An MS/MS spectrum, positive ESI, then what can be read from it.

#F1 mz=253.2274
69.070:4[C5H9+] 73.040:3[C2H5N2O+] 81.070:3[C6H9+] 83.085:4[C6H11+] 90.977:5 105.941:3 109.964:3 113.071:5[C5H9N2O+] 117.926:3 127.087:5[C6H11N2O+] 141.102:9[C7H13N2O+] 155.118:16[C8H15N2O+ loss of C7H14] 185.084:3 198.221:3[C13H28N+ loss of C2HNO] 203.850:3 210.221:11[C14H28N+ loss of HNCO] 243.188:3 253.227:100[C15H29N2O+ (precursor)]
Annotation: Tentative composition C15H29N2O+. RT = 5.1 min.
Candidates, with the chance of each: CC1(C)C2CCC(C2)C1(C)NC(=O)C[N+](C)(C)C as [M]+: 0.08; 5-dodecyl-1,2-oxazol-3-amine, CCCCCCCCCCCCc1cc(N)no1 as [M+H]+: 0.04; CCC1NC(CC)N(CC2C(C)(C)C2(C)C)C1=O as [M+H]+: 0.04; something else: 0.84

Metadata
Species: Mus sp.
MS platform: Q Exactive
Preparation in this study: GI contents extracted with 200 ul 95% EtOH, lyophilized by centrifugal concentration, resuspended in 50% MeOH with 1 uM sulfadimethoxine; Thermo Q Exactive LC-MS.
Material: small intestine lumen contents
Title: Mice GI lumen contents
